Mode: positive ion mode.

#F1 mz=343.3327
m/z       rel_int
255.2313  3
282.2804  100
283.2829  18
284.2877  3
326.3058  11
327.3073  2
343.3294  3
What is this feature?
C20H43N2O2+; most likely C20H42N2O2 as [M+H]+. No structure assigned. Confidence 0.99. Retention time: 7.7 min.
Annotated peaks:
  m/z 282.2804 C18H36NO+ (loss of C2H7NO)
  m/z 326.3058 C20H40NO2+ (loss of NH3)
  m/z 343.3294 precursor
Structure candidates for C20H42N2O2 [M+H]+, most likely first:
  N-[2-(2-hydroxyethylamino)ethyl]hexadecanamide, CCCCCCCCCCCCCCCC(=O)NCCNCCO 30%
  CCCCCCCCCCCCCCCC(=O)N(CCN)CCO (in silico) 9%
  other 61%

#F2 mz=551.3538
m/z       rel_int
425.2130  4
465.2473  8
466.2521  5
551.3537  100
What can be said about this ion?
Ion formula probably C29H52NaO8+. Confidence 0.55. Retention time: 8.6 min.
Annotated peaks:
  m/z 425.2130 C20H34NaO8+ (loss of C9H18)
  m/z 465.2473 C23H38NaO8+ (loss of C6H14)
  m/z 551.3537 precursor
Structure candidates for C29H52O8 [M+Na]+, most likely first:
  CCCCCCC(C)(C)c1ccc(OCCOCCOCCOCCOCCOCCOCCO)cc1 30%
  other 70%

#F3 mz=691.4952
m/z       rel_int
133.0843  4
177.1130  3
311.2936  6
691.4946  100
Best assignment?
C35H72NaO11+; most likely C35H72O11 as [M+Na]+. No structure assigned. This scan alone may not settle the call. Confidence 0.75. Retention time: 10.0 min.
Annotated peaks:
  m/z 311.2936 C20H39O2+
  m/z 691.4946 precursor
Structure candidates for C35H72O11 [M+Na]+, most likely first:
  CCCCCCCCCCCCCCCOCCOCCOCCOCCOCCOCCOCCOCCOCCOCCO 32%
  CCCCCCCCCCCCCOCCOCCOCCOCCOCCOCCOCCOCCOCCOCCOCC 6%
  CCCCCCCCCCCCOCC(C)OCC(C)OCC(C)OCCOCCOCCOCCOCCOCCOCCO 3%
  other 59%

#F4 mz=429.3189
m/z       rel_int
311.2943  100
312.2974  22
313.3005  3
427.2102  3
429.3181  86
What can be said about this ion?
[M+Na]+ of C22H46O6; probably Laureth-5, CCCCCCCCCCCCOCCOCCOCCOCCOCCO or a near isomer. This ion alone may not settle the call. Confidence 0.71. Retention time: 9.0 min.
Annotated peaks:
  m/z 311.2943 C20H39O2+ (loss of C2H7NaO4)
  m/z 429.3181 precursor

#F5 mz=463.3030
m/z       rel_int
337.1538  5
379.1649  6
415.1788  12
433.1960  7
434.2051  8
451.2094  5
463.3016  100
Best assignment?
The ion is C25H44NaO6+. This ion alone may not settle the call. Retention time: 8.7 min.

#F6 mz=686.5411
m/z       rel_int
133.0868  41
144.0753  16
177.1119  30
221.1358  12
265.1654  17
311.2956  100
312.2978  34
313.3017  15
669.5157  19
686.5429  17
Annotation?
Tentatively CCCCCCCCCCCCCCCOCCOCCOCCOCCOCCOCCOCCOCCOCCOCCO or a related isomer (C35H72O11, [M+NH4]+). Confidence 0.52. Retention time: 10.1 min.
Annotated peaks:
  m/z 221.1358 C10H21O5+
  m/z 265.1654 C12H25O6+
  m/z 311.2956 C20H39O2+
  m/z 669.5157 C35H73O11+ (loss of NH3)
  m/z 686.5429 precursor
Structure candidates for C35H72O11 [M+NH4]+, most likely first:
  CCCCCCCCCCCCCCCOCCOCCOCCOCCOCCOCCOCCOCCOCCOCCO 52%
  other 48%

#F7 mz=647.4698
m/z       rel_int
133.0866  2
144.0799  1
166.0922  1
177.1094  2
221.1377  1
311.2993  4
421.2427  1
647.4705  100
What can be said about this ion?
Ion formula probably C33H68NaO10+. This scan alone may not settle the call. Retention time: 10.1 min.

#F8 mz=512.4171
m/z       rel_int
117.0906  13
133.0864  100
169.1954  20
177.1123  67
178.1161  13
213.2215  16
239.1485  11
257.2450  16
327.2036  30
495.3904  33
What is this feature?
Tentatively Dodecylheptaglycol, CCCCCCCCCCCCOCCOCCOCCOCCOCCOCCOCCO or a related isomer (C26H54O8, [M+NH4]+). Class: Organooxygen compounds. Confidence 0.64. Retention time: 8.8 min.
Annotated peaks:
  m/z 117.0906 C6H13O2+
  m/z 169.1954 C12H25+
  m/z 213.2215 C14H29O+
  m/z 239.1485 C10H23O6+
  m/z 257.2450 C16H33O2+
  m/z 327.2036 C14H31O8+ (loss of C12H27N)
  m/z 495.3904 C26H55O8+ (loss of NH3)
Structure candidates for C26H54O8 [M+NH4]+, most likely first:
  Dodecylheptaglycol, CCCCCCCCCCCCOCCOCCOCCOCCOCCOCCOCCO 64%
  other 36%

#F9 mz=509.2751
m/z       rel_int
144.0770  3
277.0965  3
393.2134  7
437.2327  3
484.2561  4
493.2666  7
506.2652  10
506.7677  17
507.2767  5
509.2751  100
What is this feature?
Ion formula probably C28H37N4O5+. This ion alone may not settle the call. Retention time: 4.7 min.

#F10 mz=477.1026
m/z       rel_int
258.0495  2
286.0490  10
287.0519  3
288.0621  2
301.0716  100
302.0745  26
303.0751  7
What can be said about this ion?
Tentatively Chrysoeriol glucuronide, COc1cc(-c2cc(=O)c3c(O)cc(OC4OC(C(=O)O)C(O)C(O)C4O)cc3o2)ccc1O or a related isomer (C22H20O12, [M+H]+). Class: Flavonoids. Confidence 0.52. Retention time: 4.8 min.
Annotated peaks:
  m/z 301.0716 C16H13O6+ (loss of C6H8O6)
Structure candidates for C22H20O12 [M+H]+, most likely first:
  Chrysoeriol glucuronide, COc1cc(-c2cc(=O)c3c(O)cc(OC4OC(C(=O)O)C(O)C(O)C4O)cc3o2)ccc1O 26%
  Diosmetin 7-glucuronide, COc1ccc(-c2cc(=O)c3c(O)cc(OC4OC(C(=O)O)C(O)C(O)C4O)cc3o2)cc1O 17%
  other 57%

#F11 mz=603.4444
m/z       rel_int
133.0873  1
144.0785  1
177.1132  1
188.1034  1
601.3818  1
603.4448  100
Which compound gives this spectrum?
C31H64NaO9+; most likely C31H64O9 as [M+Na]+. No structure assigned. This scan alone may not settle the call. Confidence 0.77. Retention time: 10.1 min.
Structure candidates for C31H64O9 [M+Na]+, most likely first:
  CCCCCCCCCCCCCOCCOCCOCCOCCOCCOCCOCCOCCOCC 12%
  CCCCCCCCCCCCCCCOCCOCCOCCOCCOCCOCCOCCOCCO 4%
  CCCCCCCCCCCCOCC(C)OCC(C)OCC(C)OCCOCCOCCOCCOCCO 3%
  other 81%

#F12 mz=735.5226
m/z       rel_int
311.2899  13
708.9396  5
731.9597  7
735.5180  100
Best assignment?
The ion is C37H76NaO12+. This ion alone may not settle the call. Retention time: 10.1 min.

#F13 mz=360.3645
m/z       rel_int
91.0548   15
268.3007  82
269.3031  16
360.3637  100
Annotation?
[M]+ of C25H46N; probably Cetalkonium, CCCCCCCCCCCCCCCC[N+](C)(C)Cc1ccccc1 or a near isomer. Confidence 0.83. Retention time: 9.3 min.
Annotated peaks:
  m/z 91.0548 C7H7+
  m/z 268.3007 C18H38N+ (loss of C7H8)
  m/z 360.3637 precursor
Structure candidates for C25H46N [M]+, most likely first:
  Cetalkonium, CCCCCCCCCCCCCCCC[N+](C)(C)Cc1ccccc1 83%
  other 17%

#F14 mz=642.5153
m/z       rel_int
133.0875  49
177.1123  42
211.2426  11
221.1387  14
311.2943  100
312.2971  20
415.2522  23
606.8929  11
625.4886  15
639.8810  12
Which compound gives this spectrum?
C33H72NO10+; most likely C33H68O10 as [M+NH4]+. No structure assigned. Class: Organooxygen compounds. Confidence 0.82. Retention time: 10.1 min.
Annotated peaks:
  m/z 211.2426 C15H31+
  m/z 221.1387 C10H21O5+
  m/z 311.2943 C20H39O2+
  m/z 415.2522 C18H39O10+
  m/z 625.4886 C33H69O10+ (loss of NH3)
Structure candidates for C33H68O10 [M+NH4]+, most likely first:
  CCCCCCCCCCCCCCCOCCOCCOCCOCCOCCOCCOCCOCCOCCO 28%
  other 72%

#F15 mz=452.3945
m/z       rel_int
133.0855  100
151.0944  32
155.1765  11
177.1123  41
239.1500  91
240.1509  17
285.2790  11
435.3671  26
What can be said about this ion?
Tentatively CCCCCCCCCCCCCCOCCOCCOCCOCCOCCO or a related isomer (C24H50O6, [M+NH4]+). Class: Organooxygen compounds. Confidence 0.50. Retention time: 9.8 min.
Annotated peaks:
  m/z 239.1500 C10H23O6+
  m/z 435.3671 C24H51O6+ (loss of NH3)
Structure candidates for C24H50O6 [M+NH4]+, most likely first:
  CCCCCCCCCCCCCCOCCOCCOCCOCCOCCO 43%
  CCCCCCCCCCCCC(C)OCCOCCOCCOCCOCCO (in silico) 5%
  other 52%

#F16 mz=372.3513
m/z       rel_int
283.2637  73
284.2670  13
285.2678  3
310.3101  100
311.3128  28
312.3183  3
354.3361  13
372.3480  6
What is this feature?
C22H46NO3+; most likely C22H45NO3 as [M+H]+. No structure assigned. Confidence 0.82. Retention time: 8.5 min.
Annotated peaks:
  m/z 283.2637 C18H35O2+ (loss of C4H11NO)
  m/z 310.3101 C20H40NO+ (loss of C2H6O2)
  m/z 354.3361 C22H44NO2+ (loss of H2O)
  m/z 372.3480 precursor
Structure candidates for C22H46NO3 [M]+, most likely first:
  2-hexadecanoyloxyethyl-(2-hydroxyethyl)-dimethylazanium, CCCCCCCCCCCCCCCC(=O)OCC[N+](C)(C)CCO 11%
  other 89%

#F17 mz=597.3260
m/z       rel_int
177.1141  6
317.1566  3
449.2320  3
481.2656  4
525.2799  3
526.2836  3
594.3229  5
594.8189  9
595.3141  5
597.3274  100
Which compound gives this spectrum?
Ion formula probably C26H49N2O13+. This ion alone may not settle the call. Confidence 0.63. Retention time: 4.9 min.
Annotated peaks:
  m/z 481.2656 C22H41O11+ (loss of C4H8N2O2)
  m/z 525.2799 C26H41N2O9+ (loss of H8O4)
  m/z 526.2836 C23H44NO12+ (loss of C3H5NO)
  m/z 597.3274 precursor

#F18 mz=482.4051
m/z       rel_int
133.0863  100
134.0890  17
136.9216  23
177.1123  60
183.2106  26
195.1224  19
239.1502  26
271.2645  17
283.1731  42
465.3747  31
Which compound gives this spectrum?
C25H56NO7+; most likely C25H52O7 as [M+NH4]+. No structure assigned. Confidence 0.85. Retention time: 9.3 min.
Annotated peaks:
  m/z 183.2106 C13H27+
  m/z 195.1224 C8H19O5+
  m/z 239.1502 C10H23O6+
  m/z 283.1731 C12H27O7+ (loss of C13H29N)
  m/z 465.3747 C25H53O7+ (loss of NH3)
Structure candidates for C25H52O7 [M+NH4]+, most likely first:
  CCCCCCCCCCCCCOCCOCCOCCOCCOCCOCCO 24%
  CCCCCCCCCCCC(C)OCCOCCOCCOCCOCCOCCO (in silico) 8%
  other 68%

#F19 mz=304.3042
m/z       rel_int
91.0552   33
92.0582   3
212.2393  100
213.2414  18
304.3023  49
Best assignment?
Ion formula probably C21H38N+. Confidence 0.79. Retention time: 7.8 min.
Annotated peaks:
  m/z 91.0552 C7H7+
  m/z 212.2393 C14H30N+ (loss of C7H8)
  m/z 304.3023 precursor

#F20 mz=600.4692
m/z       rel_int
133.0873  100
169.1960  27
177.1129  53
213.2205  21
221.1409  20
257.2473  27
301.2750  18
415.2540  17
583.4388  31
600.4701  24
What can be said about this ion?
Tentatively Polidocanol, CCCCCCCCCCCCOCCOCCOCCOCCOCCOCCOCCOCCOCCO or a related isomer (C30H62O10, [M+NH4]+). Class: Organooxygen compounds. Confidence 0.58. Retention time: 8.8 min.
Annotated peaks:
  m/z 169.1960 C12H25+
  m/z 213.2205 C14H29O+
  m/z 257.2473 C16H33O2+
  m/z 301.2750 C18H37O3+
  m/z 415.2540 C18H39O10+ (loss of C12H27N)
  m/z 583.4388 C30H63O10+ (loss of NH3)
  m/z 600.4701 precursor
Structure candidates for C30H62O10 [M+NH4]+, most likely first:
  Polidocanol, CCCCCCCCCCCCOCCOCCOCCOCCOCCOCCOCCOCCOCCO 58%
  other 42%

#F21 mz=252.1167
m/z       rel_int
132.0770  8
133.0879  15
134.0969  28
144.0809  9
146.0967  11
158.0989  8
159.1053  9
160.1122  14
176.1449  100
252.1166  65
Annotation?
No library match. Candidate ion formulas, none certain: C12H18N3OS+ 0.31. Retention time: 14.2 min.

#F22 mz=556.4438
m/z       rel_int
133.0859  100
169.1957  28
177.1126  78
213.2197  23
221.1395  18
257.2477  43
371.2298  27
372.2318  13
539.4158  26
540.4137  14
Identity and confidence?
Tentatively Octaethylene glycol monododecyl ether, CCCCCCCCCCCCOCCOCCOCCOCCOCCOCCOCCOCCO or a related isomer (C28H58O9, [M+NH4]+). Class: Organooxygen compounds. Confidence 0.60. Retention time: 8.8 min.
Annotated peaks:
  m/z 169.1957 C12H25+
  m/z 213.2197 C14H29O+
  m/z 221.1395 C10H21O5+
  m/z 257.2477 C16H33O2+
  m/z 371.2298 C16H35O9+ (loss of C12H27N)
  m/z 539.4158 C28H59O9+ (loss of NH3)
  m/z 540.4137 C27H58NO9+ (loss of CH4)
Structure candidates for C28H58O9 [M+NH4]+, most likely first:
  Octaethylene glycol monododecyl ether, CCCCCCCCCCCCOCCOCCOCCOCCOCCOCCOCCOCCO 60%
  other 40%

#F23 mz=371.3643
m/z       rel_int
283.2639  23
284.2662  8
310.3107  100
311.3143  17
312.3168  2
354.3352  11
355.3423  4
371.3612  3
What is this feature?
C22H47N2O2+; most likely C22H46N2O2 as [M+H]+. No structure assigned. Confidence 0.99. Retention time: 8.4 min.
Annotated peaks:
  m/z 283.2639 C18H35O2+ (loss of C4H12N2)
  m/z 310.3107 C20H40NO+ (loss of C2H7NO)
  m/z 354.3352 C22H44NO2+ (loss of NH3)
  m/z 371.3612 precursor
Structure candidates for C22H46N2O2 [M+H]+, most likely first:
  N-[2-(2-hydroxyethylamino)ethyl]octadecanamide, CCCCCCCCCCCCCCCCCC(=O)NCCNCCO 30%
  N-(2-aminoethyl)-N-(2-hydroxyethyl)octadecanamide, CCCCCCCCCCCCCCCCCC(=O)N(CCN)CCO 3%
  other 67%

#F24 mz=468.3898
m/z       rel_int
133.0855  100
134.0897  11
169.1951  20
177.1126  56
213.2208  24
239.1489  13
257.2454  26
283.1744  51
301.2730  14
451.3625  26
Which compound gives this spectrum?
Tentatively Hexaethylene glycol monododecyl ether, CCCCCCCCCCCCOCCOCCOCCOCCOCCOCCO or a related isomer (C24H50O7, [M+NH4]+). Class: Organooxygen compounds. Confidence 0.54. Retention time: 8.9 min.
Annotated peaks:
  m/z 169.1951 C12H25+
  m/z 213.2208 C14H29O+
  m/z 239.1489 C10H23O6+
  m/z 257.2454 C16H33O2+
  m/z 283.1744 C12H27O7+ (loss of C12H27N)
  m/z 451.3625 C24H51O7+ (loss of NH3)
Structure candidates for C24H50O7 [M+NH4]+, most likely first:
  Hexaethylene glycol monododecyl ether, CCCCCCCCCCCCOCCOCCOCCOCCOCCOCCO 54%
  other 46%

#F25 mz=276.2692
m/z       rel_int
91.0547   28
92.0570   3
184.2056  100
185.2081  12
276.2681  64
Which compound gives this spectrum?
Tentatively Benzyl-dimethyl-decylammonium, CCCCCCCCCC[N+](C)(C)Cc1ccccc1 or a related isomer (C19H34N, [M]+). Class: Benzene and substituted derivatives. Confidence 0.60. Retention time: 7.0 min.
Annotated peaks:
  m/z 91.0547 C7H7+ (loss of C12H27N)
  m/z 184.2056 C12H26N+ (loss of C7H8)
  m/z 276.2681 precursor
Structure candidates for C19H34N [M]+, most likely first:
  Benzyl-dimethyl-decylammonium, CCCCCCCCCC[N+](C)(C)Cc1ccccc1 60%
  other 40%

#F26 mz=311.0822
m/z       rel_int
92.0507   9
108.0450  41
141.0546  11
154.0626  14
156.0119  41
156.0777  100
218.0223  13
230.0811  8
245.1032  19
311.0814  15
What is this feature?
[M+H]+ of C12H14N4O4S, probably Sulfadimethoxine, COc1cc(NS(=O)(=O)c2ccc(N)cc2)nc(OC)n1. Class: Benzene and substituted derivatives. Confidence 0.79. Retention time: 5.0 min.
Annotated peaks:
  m/z 92.0507 C6H6N+ (*c1ccc(N)cc1)
  m/z 108.0450 C6H6NO+
  m/z 141.0546 C7H9O3+ (loss of C5H6N4OS)
  m/z 156.0119 C6H6NO2S+ (*S(=O)(=O)c1ccc(N)cc1)
  m/z 156.0777 C6H10N3O2+ (*Nc1cc(OC)nc(OC)n1)
  m/z 218.0223 C6H8N3O4S+ (*S(=O)(=O)Nc1cc(OC)nc(OC)n1)
  m/z 245.1032 C12H13N4O2+ (loss of H2O2S)
  m/z 311.0814 precursor
Structure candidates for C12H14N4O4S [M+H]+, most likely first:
  Sulfadimethoxine, COc1cc(NS(=O)(=O)c2ccc(N)cc2)nc(OC)n1 79%
  sulphamoprine, COc1cc(OC)nc(NS(=O)(=O)c2ccc(N)cc2)n1 9%
  Sulfadoxine, COc1ncnc(NS(=O)(=O)c2ccc(N)cc2)c1OC 5%
  other 7%

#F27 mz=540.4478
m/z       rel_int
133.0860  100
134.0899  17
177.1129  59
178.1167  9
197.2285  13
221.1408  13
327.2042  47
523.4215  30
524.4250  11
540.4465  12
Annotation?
C28H62NO8+; most likely C28H58O8 as [M+NH4]+. No structure assigned. Class: Organooxygen compounds. This scan alone may not settle the call. Confidence 0.81. Retention time: 9.7 min.
Annotated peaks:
  m/z 197.2285 C14H29+
  m/z 327.2042 C14H31O8+
  m/z 523.4215 C28H59O8+ (loss of NH3)
  m/z 540.4465 precursor
Structure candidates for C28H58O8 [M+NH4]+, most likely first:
  CCCCCCCCCCCCCCOCCOCCOCCOCCOCCOCCOCCO 36%
  other 64%

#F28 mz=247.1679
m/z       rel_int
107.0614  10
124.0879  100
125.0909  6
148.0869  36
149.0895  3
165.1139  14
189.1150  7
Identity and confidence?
Ion formula probably C12H19N6+. Confidence 0.74. Retention time: 14.3 min.
Annotated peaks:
  m/z 107.0614 C6H7N2+ (loss of C6H12N4)
  m/z 124.0879 C6H10N3+ (loss of C6H9N3)
  m/z 148.0869 C8H10N3+ (loss of C4H9N3)
  m/z 165.1139 C8H13N4+ (loss of C4H6N2)
  m/z 189.1150 C10H13N4+ (loss of C2H6N2)

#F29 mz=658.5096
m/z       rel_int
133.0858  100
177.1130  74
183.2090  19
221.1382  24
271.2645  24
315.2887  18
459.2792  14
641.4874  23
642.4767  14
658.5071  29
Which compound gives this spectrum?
Tentatively C13-Alcohol-10-ethoxylate, CCCCCCCCCCCCCOCCOCCOCCOCCOCCOCCOCCOCCOCCOCCO or a related isomer (C33H68O11, [M+NH4]+). Class: Organooxygen compounds. Confidence 0.52. Retention time: 9.2 min.
Annotated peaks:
  m/z 183.2090 C13H27+
  m/z 221.1382 C10H21O5+
  m/z 271.2645 C17H35O2+
  m/z 315.2887 C19H39O3+
  m/z 459.2792 C20H43O11+ (loss of C13H29N)
  m/z 641.4874 C33H69O11+ (loss of NH3)
  m/z 642.4767 C32H68NO11+ (loss of CH4)
  m/z 658.5071 precursor
Structure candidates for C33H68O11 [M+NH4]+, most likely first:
  C13-Alcohol-10-ethoxylate, CCCCCCCCCCCCCOCCOCCOCCOCCOCCOCCOCCOCCOCCOCCO 41%
  CC(C)CCCCCCCCCCOCCOCCOCCOCCOCCOCCOCCOCCOCCOCCO 4%
  other 55%

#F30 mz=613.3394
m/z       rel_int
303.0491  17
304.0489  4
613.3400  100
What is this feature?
The ion is C26H54NaO14+. This ion alone may not settle the call. Retention time: 4.3 min.

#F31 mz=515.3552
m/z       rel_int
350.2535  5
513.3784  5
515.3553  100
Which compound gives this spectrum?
Ion formula probably C26H52NaO8+. This scan alone may not settle the call. Retention time: 9.7 min.

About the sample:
Species named by the depositors: Homo sapiens
MS platform: maXis
This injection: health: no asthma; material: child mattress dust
Study: Mattress Dust
